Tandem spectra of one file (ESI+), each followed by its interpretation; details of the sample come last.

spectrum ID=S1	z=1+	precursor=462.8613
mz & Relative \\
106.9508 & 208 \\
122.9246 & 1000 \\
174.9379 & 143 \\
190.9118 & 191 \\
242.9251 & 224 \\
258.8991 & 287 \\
Likely inorganic or metal-containing ion. Confidence 0.80. Eluted at 1.8 min.

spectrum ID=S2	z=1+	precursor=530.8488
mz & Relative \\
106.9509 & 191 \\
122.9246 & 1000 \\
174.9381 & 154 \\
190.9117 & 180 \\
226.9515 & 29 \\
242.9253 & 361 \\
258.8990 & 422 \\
Likely inorganic or metal-containing ion. Confidence 0.80. Eluted at 1.8 min.

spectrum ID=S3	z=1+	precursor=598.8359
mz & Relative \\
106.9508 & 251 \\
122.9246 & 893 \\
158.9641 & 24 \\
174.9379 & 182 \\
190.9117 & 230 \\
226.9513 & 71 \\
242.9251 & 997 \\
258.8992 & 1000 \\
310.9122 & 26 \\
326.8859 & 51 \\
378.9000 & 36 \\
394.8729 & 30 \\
Likely inorganic or metal-containing ion. Confidence 0.80. Eluted at 1.8 min.

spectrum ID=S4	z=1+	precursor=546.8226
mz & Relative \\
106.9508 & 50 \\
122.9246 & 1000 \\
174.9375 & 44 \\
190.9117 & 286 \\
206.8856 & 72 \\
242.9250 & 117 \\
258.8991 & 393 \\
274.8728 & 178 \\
Likely inorganic or metal-containing ion. Confidence 0.80. Eluted at 1.8 min.

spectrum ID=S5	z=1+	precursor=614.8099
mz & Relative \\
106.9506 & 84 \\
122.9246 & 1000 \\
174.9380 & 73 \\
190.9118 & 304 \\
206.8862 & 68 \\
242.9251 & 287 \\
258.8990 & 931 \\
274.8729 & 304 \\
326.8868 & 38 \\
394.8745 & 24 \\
Likely inorganic or metal-containing ion. Confidence 0.80. Eluted at 1.8 min.

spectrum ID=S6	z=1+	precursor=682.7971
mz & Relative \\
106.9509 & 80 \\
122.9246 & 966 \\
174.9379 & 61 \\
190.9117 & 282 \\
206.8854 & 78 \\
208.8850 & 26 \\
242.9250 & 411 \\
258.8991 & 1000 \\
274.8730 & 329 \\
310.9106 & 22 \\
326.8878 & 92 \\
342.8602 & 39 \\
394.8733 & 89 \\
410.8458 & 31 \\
Likely inorganic or metal-containing ion. Confidence 0.80. Eluted at 1.8 min.

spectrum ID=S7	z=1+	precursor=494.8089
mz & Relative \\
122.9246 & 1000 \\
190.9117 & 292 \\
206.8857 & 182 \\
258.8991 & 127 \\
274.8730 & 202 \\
Likely inorganic or metal-containing ion. Confidence 0.80. Eluted at 1.8 min.

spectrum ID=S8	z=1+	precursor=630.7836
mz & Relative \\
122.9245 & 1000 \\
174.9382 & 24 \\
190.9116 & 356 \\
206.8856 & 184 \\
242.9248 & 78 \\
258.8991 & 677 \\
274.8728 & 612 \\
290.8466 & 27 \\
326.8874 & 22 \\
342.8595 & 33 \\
Likely inorganic or metal-containing ion. Confidence 0.80. Eluted at 1.8 min.

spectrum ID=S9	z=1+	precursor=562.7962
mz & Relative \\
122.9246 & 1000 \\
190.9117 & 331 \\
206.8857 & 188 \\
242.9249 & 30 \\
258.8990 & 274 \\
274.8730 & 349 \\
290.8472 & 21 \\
Likely inorganic or metal-containing ion. Confidence 0.80. Eluted at 1.8 min.

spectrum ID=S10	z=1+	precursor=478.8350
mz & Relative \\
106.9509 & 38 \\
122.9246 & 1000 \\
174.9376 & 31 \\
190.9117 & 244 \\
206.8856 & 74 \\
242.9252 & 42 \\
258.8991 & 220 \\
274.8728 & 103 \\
Likely inorganic or metal-containing ion. Confidence 0.80. Eluted at 1.8 min.

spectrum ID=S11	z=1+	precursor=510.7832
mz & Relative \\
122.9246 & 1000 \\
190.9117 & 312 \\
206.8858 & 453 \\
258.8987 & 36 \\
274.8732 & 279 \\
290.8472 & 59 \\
Likely inorganic or metal-containing ion. Confidence 0.80. Eluted at 1.8 min.

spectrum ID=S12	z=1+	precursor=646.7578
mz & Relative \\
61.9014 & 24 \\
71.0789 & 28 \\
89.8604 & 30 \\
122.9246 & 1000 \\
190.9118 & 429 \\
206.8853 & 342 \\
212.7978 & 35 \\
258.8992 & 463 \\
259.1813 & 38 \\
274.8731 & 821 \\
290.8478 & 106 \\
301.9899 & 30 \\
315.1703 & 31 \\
Likely inorganic or metal-containing ion. Confidence 0.80. Eluted at 1.8 min.

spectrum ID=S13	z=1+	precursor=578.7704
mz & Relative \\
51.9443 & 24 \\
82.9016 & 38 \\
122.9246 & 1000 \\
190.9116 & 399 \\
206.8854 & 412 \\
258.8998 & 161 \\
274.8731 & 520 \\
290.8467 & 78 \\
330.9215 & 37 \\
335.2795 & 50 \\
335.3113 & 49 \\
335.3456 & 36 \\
Likely inorganic or metal-containing ion. Confidence 0.80. Eluted at 1.8 min.

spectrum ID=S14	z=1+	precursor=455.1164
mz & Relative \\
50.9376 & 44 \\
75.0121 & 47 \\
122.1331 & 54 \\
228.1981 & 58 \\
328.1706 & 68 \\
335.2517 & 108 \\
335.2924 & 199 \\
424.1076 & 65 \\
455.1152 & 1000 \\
Tentative composition C18H24NaO12+. A better scan would help confirm this. Eluted at 1.9 min.

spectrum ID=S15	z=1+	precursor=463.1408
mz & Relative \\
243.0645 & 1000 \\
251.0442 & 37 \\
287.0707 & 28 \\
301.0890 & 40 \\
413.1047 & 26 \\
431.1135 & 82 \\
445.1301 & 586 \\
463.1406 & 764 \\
Precursor loses H2O to 445.1301. Ranked ion formulas (unconfirmed): C27H19N4O4+, score 0.22; C22H22F3N4O2S+, score 0.13. Eluted at 1.9 min.

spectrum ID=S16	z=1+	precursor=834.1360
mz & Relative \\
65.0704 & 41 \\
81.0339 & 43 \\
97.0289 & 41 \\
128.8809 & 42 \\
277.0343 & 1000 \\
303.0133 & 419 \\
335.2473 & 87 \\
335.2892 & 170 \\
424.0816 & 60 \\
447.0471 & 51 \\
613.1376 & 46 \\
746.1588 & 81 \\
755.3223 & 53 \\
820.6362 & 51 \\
Tentative composition C35H32NO23+. Class: Tannins. Confidence 0.77. Eluted at 2.0 min.
Annotated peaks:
  81.0339 C5H5O+
  97.0289 C5H5O2+
  277.0343 C13H9O7+
  424.0816 C25H14NO6+
  447.0471 C9H19O20+
  746.1588 C33H32NO19+ (loss of C2O4)

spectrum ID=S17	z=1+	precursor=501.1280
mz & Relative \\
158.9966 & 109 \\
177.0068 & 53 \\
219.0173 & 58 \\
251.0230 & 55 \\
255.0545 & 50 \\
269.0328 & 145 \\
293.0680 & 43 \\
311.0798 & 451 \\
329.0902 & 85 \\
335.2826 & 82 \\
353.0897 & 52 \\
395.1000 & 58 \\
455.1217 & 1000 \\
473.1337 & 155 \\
Likely iron adduct ion: FeC18H29N4O9+. Confidence 0.51. Eluted at 3.6 min.

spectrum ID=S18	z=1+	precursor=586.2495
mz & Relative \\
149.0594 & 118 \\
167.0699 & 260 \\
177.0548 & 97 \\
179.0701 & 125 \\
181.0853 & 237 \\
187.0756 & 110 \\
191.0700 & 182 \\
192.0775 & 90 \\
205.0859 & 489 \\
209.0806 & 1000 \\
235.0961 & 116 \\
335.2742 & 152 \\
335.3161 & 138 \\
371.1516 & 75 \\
[M+NH4]+ of C27H36O13; a weak lead is COc1cc(C=CCO)ccc1OC(CO)C(OC1OC(CO)C(O)C(O)C1O)c1cc(OC)c(O)c(OC)c1 or something close to it. Confidence 0.52. Eluted at 4.0 min.
Structure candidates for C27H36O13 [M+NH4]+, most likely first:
  COc1cc(C=CCO)ccc1OC(CO)C(OC1OC(CO)C(O)C(O)C1O)c1cc(OC)c(O)c(OC)c1 (0.15)
  COc1cc(C=CCO)ccc1OC(CO)C(O)c1cc(OC)c(OC2OC(CO)C(O)C(O)C2O)c(OC)c1 (0.07)
  Guaiacylglycerol beta-sinapyl ether 7-O-glucoside, COc1cc(C(OC2OC(CO)C(O)C(O)C2O)C(CO)Oc2c(OC)cc(C=CCO)cc2OC)ccc1O (0.04)
  Citrusin B, COc1cc(C(O)C(CO)Oc2c(OC)cc(C=CCO)cc2OC)ccc1OC1OC(CO)C(O)C(O)C1O (0.03)
  something else (0.71)
Annotated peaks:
  149.0594 C9H9O2+
  167.0699 C9H11O3+
  177.0548 C10H9O3+
  179.0701 C10H11O3+
  181.0853 C10H13O3+
  187.0756 C12H11O2+
  191.0700 C11H11O3+
  205.0859 C12H13O3+
  209.0806 C11H13O4+
  235.0961 C13H15O4+

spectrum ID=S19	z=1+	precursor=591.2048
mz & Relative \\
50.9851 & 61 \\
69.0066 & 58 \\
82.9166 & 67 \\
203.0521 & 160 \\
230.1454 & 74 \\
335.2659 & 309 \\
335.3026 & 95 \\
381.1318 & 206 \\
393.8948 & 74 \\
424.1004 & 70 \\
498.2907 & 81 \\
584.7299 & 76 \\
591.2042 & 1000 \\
Tentative composition C27H36NaO13+. Eluted at 4.0 min.

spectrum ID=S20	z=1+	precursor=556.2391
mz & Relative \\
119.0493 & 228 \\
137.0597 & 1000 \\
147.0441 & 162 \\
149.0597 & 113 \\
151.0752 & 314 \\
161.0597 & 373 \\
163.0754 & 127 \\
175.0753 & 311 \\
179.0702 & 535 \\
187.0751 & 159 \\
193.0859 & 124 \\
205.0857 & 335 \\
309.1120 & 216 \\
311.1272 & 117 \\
[M+NH4]+ of C26H34O12; a weak lead is COc1cc(C(OC2OC(CO)C(O)C(O)C2O)C(CO)Oc2ccc(C=CCO)cc2OC)ccc1O or something close to it. Confidence 0.53. Eluted at 4.1 min.
Structure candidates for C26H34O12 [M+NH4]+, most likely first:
  Citrusin A, COc1cc(C=CCO)ccc1OC(CO)C(O)c1ccc(OC2OC(CO)C(O)C(O)C2O)c(OC)c1 (0.30)
  COc1ccc(C(OC2OC(CO)C(O)C(O)C2O)C(CO)Oc2ccc(C=CCO)cc2OC)cc1O (0.13)
  COc1cc(C(OC2OC(CO)C(O)C(O)C2O)C(CO)Oc2ccc(C=CCO)cc2OC)ccc1O (0.11)
  COc1cc(C(O)C(CO)Oc2ccc(C=CCOC3OC(CO)C(O)C(O)C3O)cc2OC)ccc1O (0.07)
  COc1cc(C(O)C(COC2OC(CO)C(O)C(O)C2O)Oc2ccc(C=CCO)cc2OC)ccc1O (0.07)
  something else (0.32)
Annotated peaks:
  119.0493 C8H7O+
  137.0597 C8H9O2+
  147.0441 C9H7O2+
  149.0597 C9H9O2+
  151.0752 C9H11O2+
  161.0597 C10H9O2+
  163.0754 C10H11O2+
  175.0753 C11H11O2+
  179.0702 C10H11O3+
  187.0751 C12H11O2+
  193.0859 C11H13O3+
  205.0857 C12H13O3+

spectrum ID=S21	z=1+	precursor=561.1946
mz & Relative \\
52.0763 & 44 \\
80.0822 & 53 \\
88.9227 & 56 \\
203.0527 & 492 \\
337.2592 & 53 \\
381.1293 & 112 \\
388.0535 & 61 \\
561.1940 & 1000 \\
[M+Na]+ of C26H34O12; a weak lead is Tanegoside (Not validated), COc1cc(C2OCC(C(OC3OC(CO)C(O)C(O)C3O)c3ccc(O)c(OC)c3)C2CO)ccc1O or something close to it. Confidence 0.57. Eluted at 4.1 min.
Structure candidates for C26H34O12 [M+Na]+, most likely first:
  Tanegoside (Not validated), COc1cc(C2OCC(C(OC3OC(CO)C(O)C(O)C3O)c3ccc(O)c(OC)c3)C2CO)ccc1O (0.57)
  something else (0.43)
Annotated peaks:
  203.0527 C6H12NaO6+
  381.1293 C20H22NaO6+
  561.1940 C26H34NaO12+ precursor

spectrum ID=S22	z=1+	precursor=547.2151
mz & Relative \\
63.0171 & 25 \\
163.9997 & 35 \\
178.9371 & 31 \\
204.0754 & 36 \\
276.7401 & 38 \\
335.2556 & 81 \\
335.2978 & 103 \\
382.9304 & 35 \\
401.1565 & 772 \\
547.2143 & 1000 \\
Tentative composition C26H36NaO11+. Confidence 0.81. Eluted at 4.2 min.
Annotated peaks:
  401.1565 C20H26NaO7+
  547.2143 C26H36NaO11+ precursor

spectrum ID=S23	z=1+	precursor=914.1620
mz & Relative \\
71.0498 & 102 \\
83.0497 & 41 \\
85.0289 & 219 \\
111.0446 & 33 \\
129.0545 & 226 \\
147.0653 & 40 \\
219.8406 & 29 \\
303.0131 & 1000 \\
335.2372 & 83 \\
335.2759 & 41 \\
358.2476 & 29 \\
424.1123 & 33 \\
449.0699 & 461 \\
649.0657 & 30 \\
Fragments with one fitting formula: 85.0289 C4H5O2+, 71.0498 C4H7O+. Eluted at 4.3 min.

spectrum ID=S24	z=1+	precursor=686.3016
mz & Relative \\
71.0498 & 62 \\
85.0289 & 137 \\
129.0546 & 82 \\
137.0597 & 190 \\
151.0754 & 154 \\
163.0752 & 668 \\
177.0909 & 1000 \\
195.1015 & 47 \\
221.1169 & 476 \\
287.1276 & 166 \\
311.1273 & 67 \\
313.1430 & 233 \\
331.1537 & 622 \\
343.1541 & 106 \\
[M+NH4]+ of C32H44O15; a weak lead is COc1cc(C2Oc3c(OC)cc(CCCOC4OC(CO)C(O)C(O)C4O)cc3C2COC2OC(C)C(O)C(O)C2O)ccc1O or something close to it. Class: 2-arylbenzofuran flavonoids. Confidence 0.53. Eluted at 4.3 min.
Structure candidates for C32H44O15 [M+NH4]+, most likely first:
  COc1cc(C2Oc3c(OC)cc(CCCO)cc3C2COC2OC(COC3OC(C)C(O)C(O)C3O)C(O)C(O)C2O)ccc1O (0.18)
  COc1cc(C2Oc3c(OC)cc(CCCOC4OC(CO)C(O)C(O)C4O)cc3C2COC2OC(C)C(O)C(O)C2O)ccc1O (0.14)
  COc1cc(C2Oc3c(OC)cc(CCCO)cc3C2COC2OC(CO)C(O)C(O)C2O)ccc1OC1OC(C)C(O)C(O)C1O (in silico) (0.06)
  something else (0.62)
Annotated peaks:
  71.0498 C4H7O+
  85.0289 C4H5O2+
  129.0546 C6H9O3+
  137.0597 C8H9O2+
  151.0754 C9H11O2+
  163.0752 C10H11O2+
  177.0909 C11H13O2+
  195.1015 C11H15O3+
  221.1169 C13H17O3+
  287.1276 C17H19O4+
  311.1273 C19H19O4+
  313.1430 C19H21O4+
  331.1537 C19H23O5+
  343.1541 C20H23O5+

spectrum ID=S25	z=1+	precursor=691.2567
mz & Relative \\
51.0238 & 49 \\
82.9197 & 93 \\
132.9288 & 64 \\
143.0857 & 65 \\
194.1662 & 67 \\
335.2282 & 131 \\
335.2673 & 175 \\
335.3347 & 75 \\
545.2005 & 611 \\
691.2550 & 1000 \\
Tentative composition C32H44NaO15+. Confidence 0.82. Eluted at 4.4 min.
Annotated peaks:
  51.0238 C4H3+
  143.0857 C11H11+
  545.2005 C26H34NaO11+
  691.2550 C32H44NaO15+ precursor

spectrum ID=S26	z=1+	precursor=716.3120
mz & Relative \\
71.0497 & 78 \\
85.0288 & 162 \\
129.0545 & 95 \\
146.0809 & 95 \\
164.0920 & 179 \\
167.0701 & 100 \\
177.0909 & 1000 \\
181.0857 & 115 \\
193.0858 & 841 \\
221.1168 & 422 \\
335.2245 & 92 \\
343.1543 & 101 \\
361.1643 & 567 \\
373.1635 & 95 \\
Tentative composition C33H50NO16+. Confidence 0.65. Eluted at 4.4 min.
Annotated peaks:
  71.0497 C4H7O+
  85.0288 C4H5O2+
  129.0545 C6H9O3+
  164.0920 C6H14NO4+
  167.0701 C9H11O3+
  177.0909 C11H13O2+
  181.0857 C10H13O3+
  193.0858 C11H13O3+
  221.1168 C13H17O3+
  343.1543 C20H23O5+
  361.1643 C20H25O6+
  373.1635 C21H25O6+

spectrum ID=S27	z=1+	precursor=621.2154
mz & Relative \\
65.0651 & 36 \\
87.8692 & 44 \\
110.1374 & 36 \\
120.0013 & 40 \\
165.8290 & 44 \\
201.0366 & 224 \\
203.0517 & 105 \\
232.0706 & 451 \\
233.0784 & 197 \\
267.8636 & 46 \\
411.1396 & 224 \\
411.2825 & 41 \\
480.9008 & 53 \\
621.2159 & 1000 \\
Likely formula C28H38O14 ([M+Na]+, ion C28H38NaO14+). A better scan would help confirm this. Confidence 0.79. Eluted at 4.4 min.
Annotated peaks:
  201.0366 C6H10NaO6+
  232.0706 C11H13NaO4+•
  233.0784 C11H14NaO4+
  621.2159 C28H38NaO14+ precursor

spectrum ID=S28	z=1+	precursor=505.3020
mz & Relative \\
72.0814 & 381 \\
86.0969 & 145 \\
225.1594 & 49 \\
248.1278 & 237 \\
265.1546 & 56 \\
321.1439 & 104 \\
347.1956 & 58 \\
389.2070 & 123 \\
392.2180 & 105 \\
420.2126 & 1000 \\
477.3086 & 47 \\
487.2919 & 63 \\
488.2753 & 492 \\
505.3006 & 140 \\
Likely formula C26H40N4O6 ([M+H]+, ion C26H41N4O6+). Confidence 0.71. Eluted at 4.4 min.
Annotated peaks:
  72.0814 C4H10N+
  86.0969 C5H12N+
  225.1594 C12H21N2O2+
  248.1278 C14H18NO3+
  265.1546 C14H21N2O3+
  321.1439 C16H21N2O5+
  347.1956 C19H27N2O4+
  389.2070 C21H29N2O5+
  392.2180 C20H30N3O5+
  420.2126 C21H30N3O6+ (loss of C5H11N)
  477.3086 C25H41N4O5+ (loss of CO)
  487.2919 C26H39N4O5+ (loss of H2O)
  488.2753 C26H38N3O6+ (loss of NH3)
  505.3006 C26H41N4O6+ precursor

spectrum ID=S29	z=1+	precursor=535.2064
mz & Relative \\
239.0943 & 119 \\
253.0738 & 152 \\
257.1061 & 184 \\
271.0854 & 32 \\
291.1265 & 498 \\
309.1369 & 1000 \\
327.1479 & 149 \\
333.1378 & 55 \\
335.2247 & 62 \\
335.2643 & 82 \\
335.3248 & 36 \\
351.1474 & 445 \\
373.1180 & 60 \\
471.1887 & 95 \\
Ranked ion formulas (unconfirmed): C29H31N2O8+, score 0.21. Eluted at 4.4 min.

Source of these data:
Organism: Argentina anserina
Acquired on: Orbitrap Fusion
This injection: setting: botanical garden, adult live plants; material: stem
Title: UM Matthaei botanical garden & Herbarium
